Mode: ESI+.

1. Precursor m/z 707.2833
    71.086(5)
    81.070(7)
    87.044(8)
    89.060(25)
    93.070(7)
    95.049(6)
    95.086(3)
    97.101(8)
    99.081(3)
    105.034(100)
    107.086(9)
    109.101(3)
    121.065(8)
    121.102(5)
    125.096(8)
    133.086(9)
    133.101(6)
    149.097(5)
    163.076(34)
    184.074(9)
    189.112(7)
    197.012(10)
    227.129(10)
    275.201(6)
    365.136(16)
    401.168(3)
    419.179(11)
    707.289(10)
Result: By mass alone: 133.086 C6H13O3+, 107.086 C8H11+, 97.101 C7H13+, 89.060 C4H9O2+, 87.044 C4H7O2+. Often a marker: 89.060 (polyethylene glycol unit); isomers are possible. Tentative formulas, best first: C34H47N2O12S+, score 0.13. Retention time: 6.4 min.

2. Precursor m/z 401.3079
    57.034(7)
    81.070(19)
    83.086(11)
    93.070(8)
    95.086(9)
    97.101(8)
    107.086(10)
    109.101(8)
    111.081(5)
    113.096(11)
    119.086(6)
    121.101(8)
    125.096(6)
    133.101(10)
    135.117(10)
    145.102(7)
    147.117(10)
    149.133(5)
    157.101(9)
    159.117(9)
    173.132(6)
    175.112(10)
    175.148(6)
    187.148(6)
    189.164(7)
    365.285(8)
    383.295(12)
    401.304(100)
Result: By mass alone: 135.117 C10H15+, 133.101 C10H13+, 113.096 C7H13O+, 83.086 C6H11+, 81.070 C6H9+. Retention time: 6.3 min.

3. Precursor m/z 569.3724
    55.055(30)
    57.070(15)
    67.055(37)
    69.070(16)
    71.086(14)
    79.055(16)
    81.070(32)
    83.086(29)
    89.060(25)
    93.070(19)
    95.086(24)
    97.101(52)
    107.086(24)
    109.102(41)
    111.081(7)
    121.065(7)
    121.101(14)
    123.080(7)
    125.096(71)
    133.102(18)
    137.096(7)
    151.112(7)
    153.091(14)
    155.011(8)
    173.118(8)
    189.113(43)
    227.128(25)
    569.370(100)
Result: By mass alone: 109.102 C8H13+, 97.101 C7H13+, 81.070 C6H9+, 67.055 C5H7+, 55.055 C4H7+. Retention time: 6.3 min.

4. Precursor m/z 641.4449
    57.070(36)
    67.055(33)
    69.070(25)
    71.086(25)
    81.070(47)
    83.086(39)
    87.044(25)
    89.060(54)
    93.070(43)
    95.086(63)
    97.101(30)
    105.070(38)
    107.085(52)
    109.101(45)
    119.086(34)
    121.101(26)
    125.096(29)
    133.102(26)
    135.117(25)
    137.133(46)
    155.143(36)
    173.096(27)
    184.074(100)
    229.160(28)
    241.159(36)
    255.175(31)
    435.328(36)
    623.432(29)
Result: By mass alone: 137.133 C10H17+, 107.085 C8H11+, 95.086 C7H11+, 89.060 C4H9O2+, 81.070 C6H9+. Often a marker: 89.060 (polyethylene glycol unit); isomers are possible. Retention time: 6.3 min.

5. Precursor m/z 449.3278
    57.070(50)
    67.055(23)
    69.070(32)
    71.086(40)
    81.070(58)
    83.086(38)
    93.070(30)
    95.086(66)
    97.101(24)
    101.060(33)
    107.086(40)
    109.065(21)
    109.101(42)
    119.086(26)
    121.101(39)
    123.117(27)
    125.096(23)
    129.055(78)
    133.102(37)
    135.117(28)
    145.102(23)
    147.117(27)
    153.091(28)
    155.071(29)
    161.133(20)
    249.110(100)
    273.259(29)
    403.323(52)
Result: Precursor loses CH2O2 to 403.323. By mass alone: 129.055 C6H9O3+, 109.101 C8H13+, 95.086 C7H11+, 81.070 C6H9+, 57.070 C4H9+. Retention time: 6.3 min.

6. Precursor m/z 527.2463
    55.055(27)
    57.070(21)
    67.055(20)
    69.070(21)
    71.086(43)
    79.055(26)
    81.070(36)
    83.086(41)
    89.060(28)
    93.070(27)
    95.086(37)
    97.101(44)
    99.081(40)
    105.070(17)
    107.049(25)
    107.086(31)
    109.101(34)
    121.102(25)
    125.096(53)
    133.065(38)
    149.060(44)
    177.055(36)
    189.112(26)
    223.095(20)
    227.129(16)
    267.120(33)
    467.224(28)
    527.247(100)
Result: By mass alone: 99.081 C6H11O+, 97.101 C7H13+, 95.086 C7H11+, 83.086 C6H11+, 71.086 C5H11+. Tentative formulas, best first: C24H40NaO11+, score 0.39. Retention time: 6.3 min.

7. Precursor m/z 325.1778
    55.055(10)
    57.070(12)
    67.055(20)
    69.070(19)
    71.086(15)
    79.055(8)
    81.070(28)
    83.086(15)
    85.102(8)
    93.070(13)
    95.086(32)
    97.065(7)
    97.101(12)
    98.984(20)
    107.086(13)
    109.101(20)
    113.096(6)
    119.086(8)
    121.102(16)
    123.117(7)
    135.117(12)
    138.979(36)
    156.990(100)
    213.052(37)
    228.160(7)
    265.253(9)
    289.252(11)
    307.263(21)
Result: Likely metal adduct ion. Estimated probability 0.69. Retention time: 6.3 min.

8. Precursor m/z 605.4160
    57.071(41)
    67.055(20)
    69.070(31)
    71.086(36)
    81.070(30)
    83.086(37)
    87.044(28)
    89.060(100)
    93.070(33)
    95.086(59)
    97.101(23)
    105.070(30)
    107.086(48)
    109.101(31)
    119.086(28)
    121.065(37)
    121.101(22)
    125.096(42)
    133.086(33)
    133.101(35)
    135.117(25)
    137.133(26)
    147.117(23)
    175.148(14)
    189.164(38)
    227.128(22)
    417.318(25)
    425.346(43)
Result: Tentative formulas, best first: C34H57N2O7+, score 0.69. If C34H57N2O7+: fragments: 107.086 C8H11+, 95.086 C7H11+. Retention time: 6.4 min.

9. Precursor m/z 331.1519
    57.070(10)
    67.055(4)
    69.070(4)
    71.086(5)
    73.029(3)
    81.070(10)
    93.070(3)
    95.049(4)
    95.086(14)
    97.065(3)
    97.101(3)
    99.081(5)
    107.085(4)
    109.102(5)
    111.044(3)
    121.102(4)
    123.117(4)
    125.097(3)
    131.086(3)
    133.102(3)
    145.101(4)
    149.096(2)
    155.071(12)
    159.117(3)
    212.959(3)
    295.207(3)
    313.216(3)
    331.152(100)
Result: Assigned ions: 155.071 C8H11O3+, 95.086 C7H11+, 57.070 C4H9+. Best ion formula, uncertain: C17H24NaO5+. Estimated probability 0.57. Retention time: 6.3 min.

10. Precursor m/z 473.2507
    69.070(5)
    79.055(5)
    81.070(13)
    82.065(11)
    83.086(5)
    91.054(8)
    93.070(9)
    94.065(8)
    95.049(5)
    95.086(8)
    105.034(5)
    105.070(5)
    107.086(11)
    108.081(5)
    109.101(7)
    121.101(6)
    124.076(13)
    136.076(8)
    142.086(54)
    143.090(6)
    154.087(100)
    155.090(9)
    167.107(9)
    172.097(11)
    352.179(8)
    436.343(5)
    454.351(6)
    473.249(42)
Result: Best ion formula, uncertain: C22H42KO8+. Another ion of the same compound would help confirm this. Much of the strong signal is not assigned to this ion. Retention time: 6.4 min.

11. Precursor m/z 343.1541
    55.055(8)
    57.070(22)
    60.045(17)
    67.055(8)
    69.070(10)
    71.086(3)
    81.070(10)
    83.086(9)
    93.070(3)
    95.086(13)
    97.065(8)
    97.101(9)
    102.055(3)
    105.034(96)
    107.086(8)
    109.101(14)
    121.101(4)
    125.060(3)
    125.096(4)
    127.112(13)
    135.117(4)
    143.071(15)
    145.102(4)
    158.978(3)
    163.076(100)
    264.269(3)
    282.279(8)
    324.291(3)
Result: Main product ions: 163.076 C10H11O2+, 105.034 C7H5O+. Likely Di(propylene glycol) dibenzoate, CC(COCC(C)OC(=O)c1ccccc1)OC(=O)c1ccccc1 or a close isomer (C20H22O5, [M+H]+). Class: Benzene and substituted derivatives. Estimated probability 0.79. Retention time: 6.4 min.
Chance of each structure for C20H22O5 [M+H]+: Di(propylene glycol) dibenzoate, CC(COCC(C)OC(=O)c1ccccc1)OC(=O)c1ccccc1 (0.48); 2-(2-benzoyloxypropoxy)propyl benzoate, CC(COC(=O)c1ccccc1)OCC(C)OC(=O)c1ccccc1 (0.22); 3-(3-benzoyloxypropoxy)propyl benzoate, O=C(OCCCOCCCOC(=O)c1ccccc1)c1ccccc1 (0.09); 1-(1-benzoyloxypropoxy)propyl benzoate, CCC(OC(=O)c1ccccc1)OC(CC)OC(=O)c1ccccc1 (0.04); 2-(1-benzoyloxypropan-2-yloxy)propyl benzoate, CC(COC(=O)c1ccccc1)OC(C)COC(=O)c1ccccc1 (0.04); something else (0.13)

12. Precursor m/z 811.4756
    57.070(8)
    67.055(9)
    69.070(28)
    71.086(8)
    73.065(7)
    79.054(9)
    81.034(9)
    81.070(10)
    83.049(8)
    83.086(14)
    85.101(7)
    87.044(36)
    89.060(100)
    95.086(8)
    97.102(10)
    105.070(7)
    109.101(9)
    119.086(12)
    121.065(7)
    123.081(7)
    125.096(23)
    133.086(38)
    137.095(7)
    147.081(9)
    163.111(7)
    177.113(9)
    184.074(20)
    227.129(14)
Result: By mass alone: 133.086 C6H13O3+, 89.060 C4H9O2+, 87.044 C4H7O2+, 83.086 C6H11+, 69.070 C5H9+. Often a marker: 133.086 (polyethylene glycol unit), 89.060 (polyethylene glycol unit); isomers are possible. Retention time: 6.4 min.

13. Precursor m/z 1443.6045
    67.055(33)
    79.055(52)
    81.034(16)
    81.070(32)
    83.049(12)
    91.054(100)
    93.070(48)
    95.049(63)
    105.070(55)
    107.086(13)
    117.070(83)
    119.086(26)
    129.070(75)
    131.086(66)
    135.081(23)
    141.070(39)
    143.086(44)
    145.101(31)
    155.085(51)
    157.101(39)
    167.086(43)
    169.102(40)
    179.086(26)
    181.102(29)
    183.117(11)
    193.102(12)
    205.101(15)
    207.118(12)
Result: By mass alone: 131.086 C10H11+, 129.070 C10H9+, 117.070 C9H9+, 95.049 C6H7O+, 91.054 C7H7+. Often a marker: 91.054 (benzyl or tropylium); isomers are possible. Retention time: 6.3 min.

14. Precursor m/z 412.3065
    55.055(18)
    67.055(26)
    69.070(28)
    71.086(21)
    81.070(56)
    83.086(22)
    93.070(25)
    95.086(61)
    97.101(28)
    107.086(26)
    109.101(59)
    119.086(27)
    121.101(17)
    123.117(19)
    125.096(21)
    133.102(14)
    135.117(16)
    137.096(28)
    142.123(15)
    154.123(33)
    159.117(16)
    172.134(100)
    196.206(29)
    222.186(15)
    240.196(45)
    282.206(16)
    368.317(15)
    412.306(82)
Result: Precursor loses CO2 to 368.317. Tentative formulas, best first: C23H42NO5+, score 0.88. The first would be C23H41NO5 as [M+H]+. If C23H42NO5+: fragment formulas: 172.134 C9H18NO2+, 109.101 C8H13+, 95.086 C7H11+, 81.070 C6H9+. Retention time: 6.3 min.

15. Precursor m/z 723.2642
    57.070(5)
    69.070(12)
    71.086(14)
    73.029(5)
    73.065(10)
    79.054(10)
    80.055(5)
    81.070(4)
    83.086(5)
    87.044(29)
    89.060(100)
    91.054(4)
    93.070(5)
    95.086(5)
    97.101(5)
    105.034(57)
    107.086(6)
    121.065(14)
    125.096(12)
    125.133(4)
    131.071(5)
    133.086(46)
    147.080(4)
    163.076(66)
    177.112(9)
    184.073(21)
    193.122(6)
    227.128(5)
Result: Tentative formulas, best first: C38H43O14+, score 0.61. The first would be C38H42O14 as [M+H]+. If C38H43O14+: main product ions: 163.076 C10H11O2+, 133.086 C6H13O3+, 105.034 C7H5O+, 89.060 C4H9O2+, 87.044 C4H7O2+, 71.086 C5H11+. Retention time: 6.4 min.

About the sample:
MS platform: Q Exactive
Study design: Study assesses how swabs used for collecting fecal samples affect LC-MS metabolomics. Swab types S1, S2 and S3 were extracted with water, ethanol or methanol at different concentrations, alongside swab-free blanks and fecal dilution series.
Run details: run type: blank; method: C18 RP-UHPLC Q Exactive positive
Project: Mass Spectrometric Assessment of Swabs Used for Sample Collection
Keywords: Swab, metabolomics, GNPS, feces
